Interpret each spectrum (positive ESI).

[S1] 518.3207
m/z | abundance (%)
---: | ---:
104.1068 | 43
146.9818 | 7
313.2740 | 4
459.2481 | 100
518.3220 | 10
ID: Likely the lipid LPC 16:0 (C24H50NO7P, [M+Na]+). (p = 0.73). tR 461 s.
Peak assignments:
- 104.1068 = C5H14NO+
- 146.9818 = C2H5NaO4P+
- 313.2740 = C19H37O3+
- 459.2481 = C21H41NaO7P+ (loss of C3H9N)
- 518.3220 = C24H50NNaO7P+ (precursor)

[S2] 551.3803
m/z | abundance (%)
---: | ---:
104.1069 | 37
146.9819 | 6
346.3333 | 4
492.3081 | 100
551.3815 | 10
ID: Losses from the precursor: C3H9N to 492.3081. Fragments with one fitting formula: 104.1069 C5H14NO+. tR 461 s.

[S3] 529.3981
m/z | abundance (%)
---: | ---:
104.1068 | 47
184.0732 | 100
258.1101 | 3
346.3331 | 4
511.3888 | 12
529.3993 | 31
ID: Losses from the precursor: H2O to 511.3888. Fragments with one fitting formula: 104.1068 C5H14NO+. Candidate ion formulas, none certain: C25H58N2O7P+ (100% of fragment height). tR 460 s.

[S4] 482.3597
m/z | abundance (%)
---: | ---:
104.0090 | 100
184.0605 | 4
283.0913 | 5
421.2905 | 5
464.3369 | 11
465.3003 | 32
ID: The ion is C24H53NO6P+. This scan alone may not settle the call. tR 500 s.

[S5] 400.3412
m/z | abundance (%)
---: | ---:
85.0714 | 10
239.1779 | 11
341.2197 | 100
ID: The ion is C23H46NO4+. This scan alone may not settle the call. Much of the strong signal is not assigned to this ion. tR 434 s.

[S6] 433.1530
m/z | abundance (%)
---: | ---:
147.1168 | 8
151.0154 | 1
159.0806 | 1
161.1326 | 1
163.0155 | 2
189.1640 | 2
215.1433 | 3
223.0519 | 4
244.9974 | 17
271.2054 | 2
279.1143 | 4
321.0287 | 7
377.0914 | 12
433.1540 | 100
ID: Losses from the precursor: C4H8 to 377.0914. Fragments with one fitting formula: 161.1326 C12H17+, 147.1168 C11H15+. Candidate ion formulas, none certain: C24H27NaO4P+ (100% of fragment height). tR 455 s.

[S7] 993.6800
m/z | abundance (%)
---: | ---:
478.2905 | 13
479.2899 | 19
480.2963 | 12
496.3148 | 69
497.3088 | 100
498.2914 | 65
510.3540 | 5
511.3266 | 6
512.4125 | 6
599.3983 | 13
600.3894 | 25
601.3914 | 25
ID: Ion formula probably C48H101N2O14P2+. What was isolated is the M+2 isotope of that ion. (p = 0.71). tR 454 s.

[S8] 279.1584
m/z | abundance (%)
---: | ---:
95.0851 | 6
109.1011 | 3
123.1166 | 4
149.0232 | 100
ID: [M+H]+ of C16H22O4; a weak lead is Dibutyl phthalate, CCCCOC(=O)c1ccccc1C(=O)OCCCC or something close to it. Class: Benzene and substituted derivatives. (p = 0.51). tR 437 s.
Candidates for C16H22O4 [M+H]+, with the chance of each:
- Dibutyl phthalate, CCCCOC(=O)c1ccccc1C(=O)OCCCC: 0.51
- Diisobutyl phthalate, CC(C)COC(=O)c1ccccc1C(=O)OCC(C)C: 0.07
- MEHP, CCCCC(CC)COC(=O)c1ccccc1C(=O)O: 0.05
- none of these: 0.37
Peak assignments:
- 95.0851 = C7H11+
- 149.0232 = C8H5O3+

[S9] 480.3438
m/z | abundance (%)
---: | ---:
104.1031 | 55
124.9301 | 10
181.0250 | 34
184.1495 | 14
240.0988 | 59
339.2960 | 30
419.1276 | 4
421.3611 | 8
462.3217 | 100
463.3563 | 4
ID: The ion is C24H51NO6P+. tR 486 s.

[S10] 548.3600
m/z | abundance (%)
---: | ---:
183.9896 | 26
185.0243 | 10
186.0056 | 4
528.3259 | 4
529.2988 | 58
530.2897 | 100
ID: Ion formula probably C28H53NO7P+. What was isolated is the M+2 isotope of that ion. tR 436 s.

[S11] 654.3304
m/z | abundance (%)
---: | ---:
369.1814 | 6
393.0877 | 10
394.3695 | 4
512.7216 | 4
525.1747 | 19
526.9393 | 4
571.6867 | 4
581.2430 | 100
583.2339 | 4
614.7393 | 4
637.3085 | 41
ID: C33H54NO8P2+; most likely C33H50O8P2 as [M+NH4]+. No structure assigned. This scan alone may not settle the call. (p = 0.75). tR 470 s.
Candidates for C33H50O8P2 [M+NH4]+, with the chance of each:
- CC(C)(C)c1ccc(OP2(=O)OCC3(CO2)COP(=O)(Oc2ccc(C(C)(C)C)cc2C(C)(C)C)OC3)c(C(C)(C)C)c1: 0.28
- none of these: 0.72
Peak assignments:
- 369.1814 = C19H30O5P+
- 393.0877 = C15H23O8P2+
- 581.2430 = C29H43O8P2+ (loss of C4H11N)

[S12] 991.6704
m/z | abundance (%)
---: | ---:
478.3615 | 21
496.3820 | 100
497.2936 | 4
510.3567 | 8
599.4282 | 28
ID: The ion is C48H101N2O14P2+. This scan alone may not settle the call. (p = 0.96). tR 450 s.
Peak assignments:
- 599.4282 = C30H64O9P+

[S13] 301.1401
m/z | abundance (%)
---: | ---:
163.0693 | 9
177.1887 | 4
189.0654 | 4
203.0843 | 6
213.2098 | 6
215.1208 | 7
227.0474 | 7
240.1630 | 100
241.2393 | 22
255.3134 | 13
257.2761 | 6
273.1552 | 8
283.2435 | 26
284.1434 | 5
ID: The ion is C16H22NaO4+. This ion alone may not settle the call. Much of the strong signal is not assigned to this ion. tR 508 s.

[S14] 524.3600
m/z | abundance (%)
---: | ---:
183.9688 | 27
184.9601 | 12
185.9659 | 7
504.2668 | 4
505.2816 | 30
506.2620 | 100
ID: Ion formula probably C26H53NO7P+. What was isolated is the M+2 isotope of that ion. tR 464 s.

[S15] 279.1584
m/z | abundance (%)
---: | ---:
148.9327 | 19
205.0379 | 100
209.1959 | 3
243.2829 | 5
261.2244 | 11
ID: The ion is C16H23O4+. This scan alone may not settle the call. Much of the strong signal is not assigned to this ion. tR 504 s.

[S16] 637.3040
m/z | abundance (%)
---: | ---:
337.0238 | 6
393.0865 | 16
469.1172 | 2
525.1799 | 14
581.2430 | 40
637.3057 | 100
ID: [M+H]+ of C33H50O8P2; best candidate, uncertain: CC(C)(C)c1ccc(OP2(=O)OCC3(CO2)COP(=O)(Oc2ccc(C(C)(C)C)cc2C(C)(C)C)OC3)c(C(C)(C)C)c1. This scan alone may not settle the call. (p = 0.60). tR 504 s.
Candidates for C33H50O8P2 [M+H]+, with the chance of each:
- CC(C)(C)c1ccc(OP2(=O)OCC3(CO2)COP(=O)(Oc2ccc(C(C)(C)C)cc2C(C)(C)C)OC3)c(C(C)(C)C)c1: 0.60
- none of these: 0.40
Peak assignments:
- 337.0238 = C11H15O8P2+
- 393.0865 = C15H23O8P2+
- 469.1172 = C21H27O8P2+
- 525.1799 = C25H35O8P2+
- 581.2430 = C29H43O8P2+ (loss of C4H8)
- 637.3057 = C33H51O8P2+ (precursor)

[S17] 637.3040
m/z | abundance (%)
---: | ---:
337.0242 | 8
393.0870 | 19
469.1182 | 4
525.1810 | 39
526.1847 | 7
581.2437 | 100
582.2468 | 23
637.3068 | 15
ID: Ion formula probably C33H51O8P2+. (p = 0.58). tR 469 s.
Candidates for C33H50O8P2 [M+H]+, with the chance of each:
- CC(C)(C)c1ccc(OP2(=O)OCC3(CO2)COP(=O)(Oc2ccc(C(C)(C)C)cc2C(C)(C)C)OC3)c(C(C)(C)C)c1: 0.47
- none of these: 0.53
Peak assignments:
- 337.0242 = C11H15O8P2+
- 393.0870 = C15H23O8P2+
- 469.1182 = C21H27O8P2+
- 525.1810 = C25H35O8P2+
- 581.2437 = C29H43O8P2+ (loss of C4H8)
- 637.3068 = C33H51O8P2+ (precursor)

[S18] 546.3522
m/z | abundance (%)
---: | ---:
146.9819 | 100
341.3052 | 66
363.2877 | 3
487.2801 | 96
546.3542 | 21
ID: Likely the lipid LPC 18:0 (C26H54NO7P, [M+Na]+). (p = 0.74). tR 522 s.
Peak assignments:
- 146.9819 = C2H5NaO4P+
- 341.3052 = C21H41O3+
- 487.2801 = C23H45NaO7P+ (loss of C3H9N)
- 546.3542 = C26H54NNaO7P+ (precursor)

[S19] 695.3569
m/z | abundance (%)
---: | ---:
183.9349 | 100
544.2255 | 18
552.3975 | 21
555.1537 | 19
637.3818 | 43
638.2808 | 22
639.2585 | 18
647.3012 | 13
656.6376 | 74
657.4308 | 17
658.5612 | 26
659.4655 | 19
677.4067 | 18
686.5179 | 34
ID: Ion formula probably C35H57N2O8P2+. This ion alone may not settle the call. Much of the strong signal is not assigned to this ion. tR 469 s.

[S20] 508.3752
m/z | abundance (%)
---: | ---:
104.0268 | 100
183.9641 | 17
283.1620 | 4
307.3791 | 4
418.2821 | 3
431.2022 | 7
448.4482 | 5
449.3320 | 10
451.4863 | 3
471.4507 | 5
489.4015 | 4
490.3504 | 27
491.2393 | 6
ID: Ion formula probably C26H55NO6P+. (p = 0.75). tR 507 s.

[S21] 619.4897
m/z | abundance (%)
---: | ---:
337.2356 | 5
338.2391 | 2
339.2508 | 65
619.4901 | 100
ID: Ion formula probably C36H68NaO6+. (p = 0.84). tR 523 s.
Peak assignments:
- 337.2356 = C18H34NaO4+
- 339.2508 = C18H36NaO4+
- 619.4901 = C36H68NaO6+ (precursor)

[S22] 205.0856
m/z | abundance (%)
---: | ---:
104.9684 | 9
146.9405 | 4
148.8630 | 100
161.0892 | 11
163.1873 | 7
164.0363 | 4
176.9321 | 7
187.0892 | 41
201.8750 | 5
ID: Ion formula probably C12H13O3+. This scan alone may not settle the call. Much of the strong signal is not assigned to this ion. tR 511 s.

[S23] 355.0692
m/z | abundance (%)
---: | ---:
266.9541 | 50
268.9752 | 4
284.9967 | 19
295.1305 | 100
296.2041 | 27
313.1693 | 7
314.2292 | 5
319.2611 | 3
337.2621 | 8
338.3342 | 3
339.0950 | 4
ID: Reads as siloxane background ion. This scan alone may not settle the call. (p = 0.93). tR 520 s.

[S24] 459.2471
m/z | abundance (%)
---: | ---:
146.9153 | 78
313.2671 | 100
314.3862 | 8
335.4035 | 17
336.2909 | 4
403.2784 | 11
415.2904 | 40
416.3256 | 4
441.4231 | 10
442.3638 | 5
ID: Ion formula probably C21H41NaO7P+. tR 454 s.

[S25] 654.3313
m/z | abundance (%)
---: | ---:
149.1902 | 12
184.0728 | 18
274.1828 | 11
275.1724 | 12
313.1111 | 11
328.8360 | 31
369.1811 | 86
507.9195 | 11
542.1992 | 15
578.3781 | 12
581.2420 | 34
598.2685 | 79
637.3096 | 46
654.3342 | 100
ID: Ion formula probably C33H54NO8P2+. This scan alone may not settle the call. (p = 0.78). tR 492 s.
Peak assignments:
- 184.0728 = C5H15NO4P+
- 313.1111 = C15H23O3P2+
- 369.1811 = C19H30O5P+
- 581.2420 = C29H43O8P2+ (loss of C4H11N)
- 598.2685 = C29H46NO8P2+ (loss of C4H8)
- 654.3342 = C33H54NO8P2+ (precursor)

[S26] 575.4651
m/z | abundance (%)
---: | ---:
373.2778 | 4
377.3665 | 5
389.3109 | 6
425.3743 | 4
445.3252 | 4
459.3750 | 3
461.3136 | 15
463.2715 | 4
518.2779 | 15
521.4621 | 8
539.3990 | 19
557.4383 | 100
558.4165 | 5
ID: Ion formula probably C36H63O5+. This scan alone may not settle the call. Much of the strong signal is not assigned to this ion. tR 448 s.

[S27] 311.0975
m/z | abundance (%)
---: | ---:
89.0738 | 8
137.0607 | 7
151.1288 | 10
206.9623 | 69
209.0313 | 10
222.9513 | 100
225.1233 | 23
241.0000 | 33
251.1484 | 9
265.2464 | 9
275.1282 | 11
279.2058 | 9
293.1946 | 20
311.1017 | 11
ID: Reads as siloxane background ion. This scan alone may not settle the call. (p = 0.93). tR 495 s.

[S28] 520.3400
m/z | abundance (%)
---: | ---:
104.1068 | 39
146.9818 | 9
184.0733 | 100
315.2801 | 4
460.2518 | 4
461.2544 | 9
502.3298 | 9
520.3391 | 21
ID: A weak lead: LPC 18:2, C26H50NO7P, [M+H]+. (p = 0.60). tR 438 s.
Peak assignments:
- 104.1068 = C5H14NO+
- 184.0733 = C5H15NO4P+
- 502.3298 = C26H49NO6P+ (loss of H2O)
- 520.3391 = C26H51NO7P+ (precursor)

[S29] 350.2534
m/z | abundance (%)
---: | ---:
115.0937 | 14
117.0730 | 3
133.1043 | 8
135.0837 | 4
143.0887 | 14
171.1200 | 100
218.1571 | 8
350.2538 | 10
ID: Candidate ion formulas, none certain: C18H40NOS2+ (82% of fragment height). tR 444 s.

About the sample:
Organism: Homo sapiens
Mass spectrometer: LTQ Velos ETD
Run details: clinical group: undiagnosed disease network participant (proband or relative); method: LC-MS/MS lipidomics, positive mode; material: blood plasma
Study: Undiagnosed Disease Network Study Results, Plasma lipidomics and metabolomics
